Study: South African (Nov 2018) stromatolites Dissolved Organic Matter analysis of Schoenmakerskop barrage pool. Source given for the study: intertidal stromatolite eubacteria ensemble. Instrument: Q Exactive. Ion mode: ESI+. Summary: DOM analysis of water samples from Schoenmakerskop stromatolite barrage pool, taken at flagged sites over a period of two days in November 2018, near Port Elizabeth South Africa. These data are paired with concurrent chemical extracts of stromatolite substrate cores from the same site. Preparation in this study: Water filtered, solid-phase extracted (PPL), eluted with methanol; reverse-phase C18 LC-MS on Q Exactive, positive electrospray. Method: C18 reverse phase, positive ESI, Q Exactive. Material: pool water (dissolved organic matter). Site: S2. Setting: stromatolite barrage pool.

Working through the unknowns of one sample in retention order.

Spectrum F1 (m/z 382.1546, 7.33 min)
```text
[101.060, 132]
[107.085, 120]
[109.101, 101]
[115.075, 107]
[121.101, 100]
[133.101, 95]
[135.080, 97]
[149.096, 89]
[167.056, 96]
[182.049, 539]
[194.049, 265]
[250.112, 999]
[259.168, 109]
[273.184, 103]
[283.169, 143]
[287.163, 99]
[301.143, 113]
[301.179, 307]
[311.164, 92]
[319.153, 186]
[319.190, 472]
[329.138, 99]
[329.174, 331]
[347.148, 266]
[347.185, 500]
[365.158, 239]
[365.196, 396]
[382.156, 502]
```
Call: [M+H]+ of C16H23N5O4S, probably CSc1nc(NCC=C(C)C)c2ncn(C3OC(CO)C(O)C3O)c2n1. Confidence 0.71.
Candidates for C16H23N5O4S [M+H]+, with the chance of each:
  CSc1nc(NCC=C(C)C)c2ncn(C3OC(CO)C(O)C3O)c2n1 0.71
  none of these 0.29
Peaks:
  382.156 C16H24N5O4S+ (precursor)
  319.153 C16H21N3O4+•
  301.143 C16H19N3O3+•
  259.168 C15H21N3O+•
  250.112 C11H16N5S+
  194.049 C7H8N5S+
  182.049 C6H8N5S+
  167.056 C6H7N4O2+
  149.096 C10H13O+
  135.080 C9H11O+
  133.101 C10H13+
  121.101 C9H13+
  115.075 C6H11O2+
  109.101 C8H13+
  107.085 C8H11+
  101.060 C5H9O2+

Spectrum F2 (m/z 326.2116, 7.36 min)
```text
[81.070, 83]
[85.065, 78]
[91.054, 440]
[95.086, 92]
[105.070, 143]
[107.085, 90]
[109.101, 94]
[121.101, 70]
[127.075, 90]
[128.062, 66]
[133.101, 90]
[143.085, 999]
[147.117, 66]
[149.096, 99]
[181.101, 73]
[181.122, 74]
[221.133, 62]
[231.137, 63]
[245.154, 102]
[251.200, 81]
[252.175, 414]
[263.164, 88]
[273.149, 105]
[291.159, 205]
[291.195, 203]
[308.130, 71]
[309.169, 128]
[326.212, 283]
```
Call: [M+H]+ of C21H27NO2, probably Norpropoxyphene, CCC(=O)OC(Cc1ccccc1)(c1ccccc1)C(C)CNC. Confidence 0.82.
Candidates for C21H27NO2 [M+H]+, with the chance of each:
  Norpropoxyphene, CCC(=O)OC(Cc1ccccc1)(c1ccccc1)C(C)CNC 0.82
  [3-(dimethylamino)-2-methyl-1,1-diphenylpropyl] propanoate, CCC(=O)OC(c1ccccc1)(c1ccccc1)C(C)CN(C)C 0.05
  none of these 0.13
Peaks:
  326.212 C21H28NO2+ (precursor)
  252.175 C18H22N+
  245.154 C16H21O2+
  231.137 C15H19O2+
  221.133 C17H17+
  181.122 C11H17O2+
  181.101 C14H13+
  149.096 C10H13O+
  147.117 C11H15+
  143.085 C11H11+
  133.101 C10H13+
  127.075 C7H11O2+
  121.101 C9H13+
  109.101 C8H13+
  107.085 C8H11+
  105.070 C8H9+
  95.086 C7H11+
  91.054 C7H7+ benzyl/tropylium
  85.065 C5H9O+
  81.070 C6H9+

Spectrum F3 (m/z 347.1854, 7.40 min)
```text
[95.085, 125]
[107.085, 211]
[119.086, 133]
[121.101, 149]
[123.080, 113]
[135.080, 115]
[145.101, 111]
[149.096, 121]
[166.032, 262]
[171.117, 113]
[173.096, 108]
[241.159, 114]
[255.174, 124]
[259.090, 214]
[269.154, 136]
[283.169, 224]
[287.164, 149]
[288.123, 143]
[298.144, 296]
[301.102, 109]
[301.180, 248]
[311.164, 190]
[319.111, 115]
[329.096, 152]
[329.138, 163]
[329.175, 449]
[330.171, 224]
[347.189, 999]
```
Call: Mass differences fit H2O to 329.175, 2 H2O to 311.164, CH2O2 to 301.180, CH2O2 + H2O to 283.169. Fragments with one fitting formula: 173.096 C12H13O+, 171.117 C13H15+, 149.096 C10H13O+, 145.101 C11H13+, 135.080 C9H11O+, 123.080 C8H11O+, 121.101 C9H13+, 119.086 C9H11+, 107.085 C8H11+, 95.085 C7H11+. No formula scored well. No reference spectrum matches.

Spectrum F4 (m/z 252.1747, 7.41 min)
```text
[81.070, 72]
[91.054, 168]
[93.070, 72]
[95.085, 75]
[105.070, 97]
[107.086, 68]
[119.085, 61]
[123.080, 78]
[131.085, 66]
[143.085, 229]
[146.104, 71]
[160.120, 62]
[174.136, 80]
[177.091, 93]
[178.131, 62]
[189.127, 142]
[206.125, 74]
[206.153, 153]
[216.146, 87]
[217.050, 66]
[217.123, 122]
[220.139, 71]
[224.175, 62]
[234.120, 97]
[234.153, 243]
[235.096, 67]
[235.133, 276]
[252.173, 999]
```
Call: Composition C18H22N+; not identified further. A better scan would help confirm this.

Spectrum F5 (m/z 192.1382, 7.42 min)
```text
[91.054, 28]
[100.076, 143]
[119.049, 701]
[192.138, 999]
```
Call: Tentatively DEET, CCN(CC)C(=O)c1cccc(C)c1 (C12H17NO, [M+H]+). Class: Benzene and substituted derivatives. Confidence 0.61.
Candidates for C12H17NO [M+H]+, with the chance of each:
  DEET, CCN(CC)C(=O)c1cccc(C)c1 0.61
  none of these 0.39
Peaks:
  192.138 C12H18NO+ (precursor)
  119.049 C8H7O+
  100.076 C5H10NO+
  91.054 C7H7+

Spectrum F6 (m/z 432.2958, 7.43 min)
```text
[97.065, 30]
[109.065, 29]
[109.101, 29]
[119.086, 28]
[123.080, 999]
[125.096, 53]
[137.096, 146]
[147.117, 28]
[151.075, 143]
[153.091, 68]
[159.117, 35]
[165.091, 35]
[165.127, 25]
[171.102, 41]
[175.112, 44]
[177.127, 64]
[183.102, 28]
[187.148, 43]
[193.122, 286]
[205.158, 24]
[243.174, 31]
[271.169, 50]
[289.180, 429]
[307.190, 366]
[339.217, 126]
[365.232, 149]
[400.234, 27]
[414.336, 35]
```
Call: C22H42NO7+; most likely C22H38O7 as [M+NH4]+. No structure assigned. Confidence 0.83.
Candidates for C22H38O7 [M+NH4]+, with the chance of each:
  CCC1OC(=O)C(C)C(=O)C(C)CC(C)(OC)CC(C)C(=O)C(C)C(O)C1(C)O 0.11
  COC1C(C)CC2(CO2)C(=O)C(C)C(O)C(C)C(C)OC(=O)C(C)C(OC)C1C 0.05
  CCC1OC(=O)C(C)C(O)C(C)C2OC3(OC1(C)C(O)C3C)C(C)CC2(C)OC 0.04
  none of these 0.80
Peaks:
  365.232 C21H33O5+
  339.217 C19H31O5+
  193.122 C12H17O2+
  187.148 C14H19+
  177.127 C12H17O+
  175.112 C12H15O+
  171.102 C9H15O3+
  153.091 C9H13O2+
  151.075 C9H11O2+
  137.096 C9H13O+
  125.096 C8H13O+
  123.080 C8H11O+

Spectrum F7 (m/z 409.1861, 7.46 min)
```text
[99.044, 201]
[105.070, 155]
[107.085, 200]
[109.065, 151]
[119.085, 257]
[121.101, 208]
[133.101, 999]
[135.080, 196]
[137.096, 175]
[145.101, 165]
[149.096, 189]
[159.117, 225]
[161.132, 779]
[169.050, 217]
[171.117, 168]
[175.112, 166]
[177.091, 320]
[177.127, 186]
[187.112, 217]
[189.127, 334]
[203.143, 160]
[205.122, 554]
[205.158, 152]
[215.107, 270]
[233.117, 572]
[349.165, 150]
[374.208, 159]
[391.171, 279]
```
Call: C21H29O8+; most likely C21H28O8 as [M+H]+. No structure assigned. Confidence 0.81.
Peaks:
  349.165 C19H25O6+
  233.117 C14H17O3+
  215.107 C14H15O2+
  205.158 C14H21O+
  205.122 C13H17O2+
  203.143 C14H19O+
  189.127 C13H17O+
  187.112 C13H15O+
  177.127 C12H17O+
  177.091 C11H13O2+
  175.112 C12H15O+
  171.117 C13H15+
  169.050 C8H9O4+
  161.132 C12H17+
  159.117 C12H15+
  149.096 C10H13O+
  145.101 C11H13+
  137.096 C9H13O+
  135.080 C9H11O+
  133.101 C10H13+
  121.101 C9H13+
  119.085 C9H11+
  109.065 C7H9O+
  107.085 C8H11+
  105.070 C8H9+
  99.044 C5H7O2+

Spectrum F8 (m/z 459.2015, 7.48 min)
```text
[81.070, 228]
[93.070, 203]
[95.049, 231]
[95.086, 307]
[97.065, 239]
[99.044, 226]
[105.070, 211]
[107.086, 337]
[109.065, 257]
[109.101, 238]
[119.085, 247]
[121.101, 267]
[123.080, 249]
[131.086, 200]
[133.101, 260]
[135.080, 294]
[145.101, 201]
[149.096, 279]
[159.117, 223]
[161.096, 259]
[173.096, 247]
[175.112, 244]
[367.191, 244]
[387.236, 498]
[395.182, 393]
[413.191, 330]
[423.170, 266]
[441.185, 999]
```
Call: Ion formula probably C25H31O8+. Confidence 0.82.
Peaks:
  367.191 C23H27O4+
  175.112 C12H15O+
  173.096 C12H13O+
  161.096 C11H13O+
  159.117 C12H15+
  149.096 C10H13O+
  145.101 C11H13+
  135.080 C9H11O+
  133.101 C10H13+
  131.086 C10H11+
  123.080 C8H11O+
  121.101 C9H13+
  119.085 C9H11+
  109.101 C8H13+
  109.065 C7H9O+
  107.086 C8H11+
  105.070 C8H9+
  99.044 C5H7O2+
  97.065 C6H9O+
  95.086 C7H11+
  95.049 C6H7O+
  93.070 C7H9+
  81.070 C6H9+

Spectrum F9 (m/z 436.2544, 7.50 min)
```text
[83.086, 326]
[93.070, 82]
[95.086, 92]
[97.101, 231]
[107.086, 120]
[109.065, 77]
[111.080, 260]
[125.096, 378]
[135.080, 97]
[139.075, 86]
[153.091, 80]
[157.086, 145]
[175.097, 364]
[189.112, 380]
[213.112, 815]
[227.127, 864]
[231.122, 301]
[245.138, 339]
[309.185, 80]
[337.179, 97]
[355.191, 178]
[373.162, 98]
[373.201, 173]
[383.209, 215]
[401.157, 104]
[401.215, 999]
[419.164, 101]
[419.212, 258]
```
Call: Ion formula probably C20H38NO9+. Confidence 0.85.
Peaks:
  245.138 C12H21O5+
  231.122 C11H19O5+
  227.127 C12H19O4+
  213.112 C11H17O4+
  189.112 C9H17O4+
  175.097 C8H15O4+
  157.086 C8H13O3+
  153.091 C9H13O2+
  139.075 C8H11O2+
  135.080 C9H11O+
  125.096 C8H13O+
  111.080 C7H11O+
  109.065 C7H9O+
  107.086 C8H11+
  97.101 C7H13+
  95.086 C7H11+
  93.070 C7H9+
  83.086 C6H11+

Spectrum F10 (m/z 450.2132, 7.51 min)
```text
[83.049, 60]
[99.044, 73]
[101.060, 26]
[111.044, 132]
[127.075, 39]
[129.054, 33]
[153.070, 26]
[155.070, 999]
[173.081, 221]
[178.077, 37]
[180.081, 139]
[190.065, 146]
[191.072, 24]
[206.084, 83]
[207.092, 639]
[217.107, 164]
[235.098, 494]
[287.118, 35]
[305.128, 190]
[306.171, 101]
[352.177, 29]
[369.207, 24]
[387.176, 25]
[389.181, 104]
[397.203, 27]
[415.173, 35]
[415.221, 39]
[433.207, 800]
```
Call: Ion formula probably C23H32NO8+. A better scan would help confirm this.

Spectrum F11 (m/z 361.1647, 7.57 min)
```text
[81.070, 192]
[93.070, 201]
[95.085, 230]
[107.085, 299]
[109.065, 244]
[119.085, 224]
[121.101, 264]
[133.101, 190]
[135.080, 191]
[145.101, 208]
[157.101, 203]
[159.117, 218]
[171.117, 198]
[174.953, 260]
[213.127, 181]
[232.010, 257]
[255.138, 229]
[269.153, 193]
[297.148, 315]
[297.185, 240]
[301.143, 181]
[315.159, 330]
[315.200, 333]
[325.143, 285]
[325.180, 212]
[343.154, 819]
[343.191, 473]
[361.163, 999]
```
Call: C20H25O6+; most likely C20H24O6 as [M+H]+. No structure assigned. Confidence 0.75.
Peaks:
  361.163 C20H25O6+ (precursor)
  343.154 C20H23O5+
  325.143 C20H21O4+
  315.159 C19H23O4+
  301.143 C18H21O4+
  297.148 C19H21O3+
  269.153 C18H21O2+
  255.138 C17H19O2+
  213.127 C15H17O+
  171.117 C13H15+
  159.117 C12H15+
  157.101 C12H13+
  145.101 C11H13+
  135.080 C9H11O+
  133.101 C10H13+
  121.101 C9H13+
  119.085 C9H11+
  109.065 C7H9O+
  107.085 C8H11+
  95.085 C7H11+
  93.070 C7H9+
  81.070 C6H9+

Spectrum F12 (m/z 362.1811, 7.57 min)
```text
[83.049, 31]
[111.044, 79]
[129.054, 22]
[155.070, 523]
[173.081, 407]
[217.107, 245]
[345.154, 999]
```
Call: Tentatively 1,4,11,14-tetraoxacycloicosane-5,10,15,20-tetrone, O=C1CCCCC(=O)OCCOC(=O)CCCCC(=O)OCCO1 (C16H24O8, [M+NH4]+). Class: Carboxylic acids and derivatives. Confidence 0.54.
Candidates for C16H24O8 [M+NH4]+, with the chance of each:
  1,4,11,14-tetraoxacycloicosane-5,10,15,20-tetrone, O=C1CCCCC(=O)OCCOC(=O)CCCCC(=O)OCCO1 0.54
  1,6,11,16-tetraoxacycloicosane-2,5,12,15-tetrone, O=C1CCC(=O)OCCCCOC(=O)CCC(=O)OCCCCO1 0.03
  none of these 0.43
Peaks:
  345.154 C16H25O8+
  217.107 C10H17O5+
  173.081 C8H13O4+
  155.070 C8H11O3+
  111.044 C6H7O2+

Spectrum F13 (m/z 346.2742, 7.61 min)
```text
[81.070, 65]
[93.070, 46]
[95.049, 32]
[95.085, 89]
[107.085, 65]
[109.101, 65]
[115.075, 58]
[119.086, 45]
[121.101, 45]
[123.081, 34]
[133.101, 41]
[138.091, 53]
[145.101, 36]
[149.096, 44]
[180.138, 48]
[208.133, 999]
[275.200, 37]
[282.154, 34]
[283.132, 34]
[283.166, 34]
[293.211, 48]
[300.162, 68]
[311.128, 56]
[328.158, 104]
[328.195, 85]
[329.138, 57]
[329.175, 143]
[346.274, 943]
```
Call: Ion formula probably C22H36NO2+. The call may need more than this one scan. Confidence 0.58.
Peaks:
  346.274 C22H36NO2+ (precursor)
  208.133 C12H18NO2+
  180.138 C11H18NO+
  149.096 C10H13O+
  138.091 C8H12NO+
  133.101 C10H13+
  121.101 C9H13+
  119.086 C9H11+
  115.075 C6H11O2+
  109.101 C8H13+
  107.085 C8H11+
  95.085 C7H11+
  93.070 C7H9+
  81.070 C6H9+

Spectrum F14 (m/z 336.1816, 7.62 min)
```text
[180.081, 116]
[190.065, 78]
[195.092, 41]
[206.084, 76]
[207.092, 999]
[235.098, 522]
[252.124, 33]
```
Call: [M+H]+ of C19H21N5O, probably N-[[4-[2-(2H-tetrazol-5-yl)phenyl]phenyl]methyl]pentanamide, CCCCC(=O)NCc1ccc(-c2ccccc2-c2nn[nH]n2)cc1. Confidence 0.74.
Candidates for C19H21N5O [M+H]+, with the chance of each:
  N-[[4-[2-(2H-tetrazol-5-yl)phenyl]phenyl]methyl]pentanamide, CCCCC(=O)NCc1ccc(-c2ccccc2-c2nn[nH]n2)cc1 0.74
  none of these 0.26
Peaks:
  235.098 C14H11N4+
  207.092 C14H11N2+
  195.092 C13H11N2+
  190.065 C14H8N+
  180.081 C13H10N+

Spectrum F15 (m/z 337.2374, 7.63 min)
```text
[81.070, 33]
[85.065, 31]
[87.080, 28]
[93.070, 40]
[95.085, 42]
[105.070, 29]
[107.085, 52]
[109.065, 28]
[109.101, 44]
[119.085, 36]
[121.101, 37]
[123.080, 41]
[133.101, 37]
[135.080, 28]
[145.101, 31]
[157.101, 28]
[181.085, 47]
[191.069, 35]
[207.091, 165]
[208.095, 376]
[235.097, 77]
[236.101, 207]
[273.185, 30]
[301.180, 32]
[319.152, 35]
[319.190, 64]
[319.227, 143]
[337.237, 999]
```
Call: Composition C20H33O4+; not identified further.

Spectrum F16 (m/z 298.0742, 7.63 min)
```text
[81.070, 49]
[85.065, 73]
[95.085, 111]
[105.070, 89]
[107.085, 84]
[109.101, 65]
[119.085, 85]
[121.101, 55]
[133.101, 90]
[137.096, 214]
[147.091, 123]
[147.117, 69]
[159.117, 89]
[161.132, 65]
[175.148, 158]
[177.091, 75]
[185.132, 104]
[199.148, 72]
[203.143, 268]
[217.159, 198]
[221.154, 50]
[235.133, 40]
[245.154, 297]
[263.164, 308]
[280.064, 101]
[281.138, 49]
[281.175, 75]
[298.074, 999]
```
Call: Mass differences fit H2O to 280.064. Fragments with one fitting formula: 159.117 C12H15+, 147.117 C11H15+, 137.096 C9H13O+, 133.101 C10H13+, 121.101 C9H13+, 119.085 C9H11+, 109.101 C8H13+, 107.085 C8H11+, 105.070 C8H9+, 95.085 C7H11+, 85.065 C5H9O+, 81.070 C6H9+. No formula scored well. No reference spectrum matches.

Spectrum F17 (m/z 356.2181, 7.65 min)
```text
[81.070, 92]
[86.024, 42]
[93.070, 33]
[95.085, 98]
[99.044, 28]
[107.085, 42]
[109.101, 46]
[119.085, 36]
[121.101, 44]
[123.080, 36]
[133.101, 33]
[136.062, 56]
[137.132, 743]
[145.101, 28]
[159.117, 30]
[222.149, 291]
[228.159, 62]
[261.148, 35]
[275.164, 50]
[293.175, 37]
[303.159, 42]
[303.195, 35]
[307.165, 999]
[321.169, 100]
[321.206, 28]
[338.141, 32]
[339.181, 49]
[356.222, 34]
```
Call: Ion formula probably C17H30N3O5+. The call may need more than this one scan. Confidence 0.67.
Candidates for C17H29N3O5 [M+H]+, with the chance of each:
  N(alpha)-acetyl-N(tele)-(1,4-dihydroxynonan-3-yl)-histidine, CCCCCC(O)C(CCO)n1cnc(CC(NC(C)=O)C(=O)O)c1 0.34
  none of these 0.66
Peaks:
  307.165 C16H23N2O4+
  228.159 C12H22NO3+
  222.149 C13H20NO2+
  137.132 C10H17+
  121.101 C9H13+
  109.101 C8H13+
  107.085 C8H11+
  95.085 C7H11+
  86.024 C3H4NO2+
  81.070 C6H9+

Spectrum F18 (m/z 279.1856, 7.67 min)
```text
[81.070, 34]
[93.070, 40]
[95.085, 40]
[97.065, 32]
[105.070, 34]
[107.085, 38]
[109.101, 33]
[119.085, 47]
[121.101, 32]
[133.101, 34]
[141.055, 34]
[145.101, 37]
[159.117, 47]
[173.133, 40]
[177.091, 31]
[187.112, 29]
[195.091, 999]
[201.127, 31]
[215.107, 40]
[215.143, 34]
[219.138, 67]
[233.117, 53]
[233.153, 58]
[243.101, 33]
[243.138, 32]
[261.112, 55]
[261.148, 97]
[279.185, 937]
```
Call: Ion formula probably C19H23N2+. Confidence 0.65.
Peaks:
  279.185 C19H23N2+ (precursor)
  195.091 C13H11N2+
  159.117 C12H15+
  119.085 C9H11+
  93.070 C7H9+

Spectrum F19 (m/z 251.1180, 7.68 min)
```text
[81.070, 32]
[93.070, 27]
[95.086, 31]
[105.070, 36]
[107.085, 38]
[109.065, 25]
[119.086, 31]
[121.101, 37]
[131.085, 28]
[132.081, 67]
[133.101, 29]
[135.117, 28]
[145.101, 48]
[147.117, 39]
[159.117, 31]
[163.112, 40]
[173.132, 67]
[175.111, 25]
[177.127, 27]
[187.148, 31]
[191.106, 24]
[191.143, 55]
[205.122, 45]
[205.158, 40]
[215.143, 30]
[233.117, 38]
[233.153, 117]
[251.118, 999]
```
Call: Fragments with one fitting formula: 173.132 C13H17+, 163.112 C11H15O+, 159.117 C12H15+, 147.117 C11H15+, 145.101 C11H13+, 135.117 C10H15+, 133.101 C10H13+, 132.081 C9H10N+, 131.085 C10H11+, 121.101 C9H13+, 119.086 C9H11+, 109.065 C7H9O+, 107.085 C8H11+, 105.070 C8H9+, 95.086 C7H11+, 93.070 C7H9+, 81.070 C6H9+. No formula scored well. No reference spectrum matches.
